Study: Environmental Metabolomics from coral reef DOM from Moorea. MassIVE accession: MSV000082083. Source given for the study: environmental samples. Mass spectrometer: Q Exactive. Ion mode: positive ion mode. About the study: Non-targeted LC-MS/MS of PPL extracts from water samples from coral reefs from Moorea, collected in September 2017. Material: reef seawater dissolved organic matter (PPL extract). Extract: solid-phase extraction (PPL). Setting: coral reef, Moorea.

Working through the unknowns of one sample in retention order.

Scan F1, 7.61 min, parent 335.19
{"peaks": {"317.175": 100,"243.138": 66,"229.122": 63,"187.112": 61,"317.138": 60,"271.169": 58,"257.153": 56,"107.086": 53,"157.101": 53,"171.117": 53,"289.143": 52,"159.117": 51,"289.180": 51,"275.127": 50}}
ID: Probably not a sample metabolite as such: calcium adduct ion, CaC18H31O3+.

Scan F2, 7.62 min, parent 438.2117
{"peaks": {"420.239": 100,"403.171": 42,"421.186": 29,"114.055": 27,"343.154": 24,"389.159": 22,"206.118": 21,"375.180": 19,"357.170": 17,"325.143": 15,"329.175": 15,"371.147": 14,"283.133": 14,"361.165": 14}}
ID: By mass alone: 114.055 C5H8NO2+. No formula scored well. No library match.

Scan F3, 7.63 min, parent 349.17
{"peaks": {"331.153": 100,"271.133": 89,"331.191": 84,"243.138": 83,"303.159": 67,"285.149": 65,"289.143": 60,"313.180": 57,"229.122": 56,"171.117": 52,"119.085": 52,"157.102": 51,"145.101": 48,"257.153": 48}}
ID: Probably not a sample metabolite as such: calcium adduct ion, CaC15H32NO3Cl+.

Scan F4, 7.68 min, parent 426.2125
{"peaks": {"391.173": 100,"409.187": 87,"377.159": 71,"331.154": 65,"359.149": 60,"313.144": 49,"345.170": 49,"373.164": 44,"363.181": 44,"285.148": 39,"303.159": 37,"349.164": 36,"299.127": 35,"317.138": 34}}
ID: No formula scored well. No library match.

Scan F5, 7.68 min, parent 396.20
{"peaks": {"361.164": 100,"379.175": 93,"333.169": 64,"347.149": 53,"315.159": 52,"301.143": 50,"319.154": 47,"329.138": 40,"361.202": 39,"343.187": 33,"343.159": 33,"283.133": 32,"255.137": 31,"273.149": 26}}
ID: No formula scored well. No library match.

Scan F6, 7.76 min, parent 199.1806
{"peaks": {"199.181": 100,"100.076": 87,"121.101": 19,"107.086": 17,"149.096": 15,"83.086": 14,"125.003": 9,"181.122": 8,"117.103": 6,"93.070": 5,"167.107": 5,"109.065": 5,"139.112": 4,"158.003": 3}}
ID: By mass alone: 117.103 C5H13N2O+, 100.076 C5H10NO+, 83.086 C6H11+. No formula scored well. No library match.

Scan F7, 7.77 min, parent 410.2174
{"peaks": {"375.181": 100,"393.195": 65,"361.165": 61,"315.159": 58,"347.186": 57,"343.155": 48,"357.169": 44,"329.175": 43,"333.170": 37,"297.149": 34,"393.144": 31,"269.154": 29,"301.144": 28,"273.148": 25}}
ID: No formula scored well. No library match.

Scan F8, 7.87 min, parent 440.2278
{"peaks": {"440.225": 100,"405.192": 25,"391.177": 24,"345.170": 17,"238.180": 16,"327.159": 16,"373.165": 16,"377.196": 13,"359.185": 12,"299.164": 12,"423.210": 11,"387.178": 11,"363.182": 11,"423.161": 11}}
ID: No formula scored well. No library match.

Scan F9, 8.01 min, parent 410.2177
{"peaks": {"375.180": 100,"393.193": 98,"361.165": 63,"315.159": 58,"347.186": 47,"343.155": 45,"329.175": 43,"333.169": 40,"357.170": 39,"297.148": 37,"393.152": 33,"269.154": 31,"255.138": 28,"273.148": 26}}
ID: No formula scored well. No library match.

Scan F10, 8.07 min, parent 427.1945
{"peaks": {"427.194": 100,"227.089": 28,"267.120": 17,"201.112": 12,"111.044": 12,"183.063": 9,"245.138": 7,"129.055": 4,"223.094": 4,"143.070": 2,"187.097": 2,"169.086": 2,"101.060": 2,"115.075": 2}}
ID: By mass alone: 143.070 C7H11O3+, 129.055 C6H9O3+, 115.075 C6H11O2+, 111.044 C6H7O2+, 101.060 C5H9O2+. No formula scored well. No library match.

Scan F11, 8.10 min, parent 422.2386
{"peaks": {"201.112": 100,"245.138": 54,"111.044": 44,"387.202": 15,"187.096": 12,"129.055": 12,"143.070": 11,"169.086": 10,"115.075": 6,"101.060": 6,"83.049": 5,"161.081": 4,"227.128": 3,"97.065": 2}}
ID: By mass alone: 143.070 C7H11O3+, 129.055 C6H9O3+, 115.075 C6H11O2+, 111.044 C6H7O2+, 101.060 C5H9O2+. No formula scored well. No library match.

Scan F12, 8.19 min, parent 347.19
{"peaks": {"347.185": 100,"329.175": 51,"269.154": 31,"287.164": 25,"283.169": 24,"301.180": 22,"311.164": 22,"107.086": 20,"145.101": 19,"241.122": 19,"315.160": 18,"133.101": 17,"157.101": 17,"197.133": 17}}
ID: Probably not a sample metabolite as such: calcium adduct ion, CaC16H34NO2Cl+.

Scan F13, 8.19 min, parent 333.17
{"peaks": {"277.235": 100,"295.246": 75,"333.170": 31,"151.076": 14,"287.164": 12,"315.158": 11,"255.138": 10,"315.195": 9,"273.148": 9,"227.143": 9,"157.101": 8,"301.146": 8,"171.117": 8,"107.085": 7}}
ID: By mass alone: 171.117 C13H15+, 157.101 C12H13+, 107.085 C8H11+. No formula scored well. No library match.

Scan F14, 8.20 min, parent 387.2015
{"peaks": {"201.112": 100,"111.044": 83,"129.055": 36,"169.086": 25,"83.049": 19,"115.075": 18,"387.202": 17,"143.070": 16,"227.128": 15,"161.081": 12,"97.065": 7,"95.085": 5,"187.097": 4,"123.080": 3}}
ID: By mass alone: 161.081 C7H13O4+, 143.070 C7H11O3+, 129.055 C6H9O3+, 115.075 C6H11O2+, 111.044 C6H7O2+, 97.065 C6H9O+, 83.049 C5H7O+. No formula scored well. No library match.

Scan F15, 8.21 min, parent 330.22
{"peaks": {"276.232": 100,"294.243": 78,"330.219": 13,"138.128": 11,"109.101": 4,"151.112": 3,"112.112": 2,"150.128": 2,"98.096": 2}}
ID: By mass alone: 138.128 C9H16N+. No formula scored well. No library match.
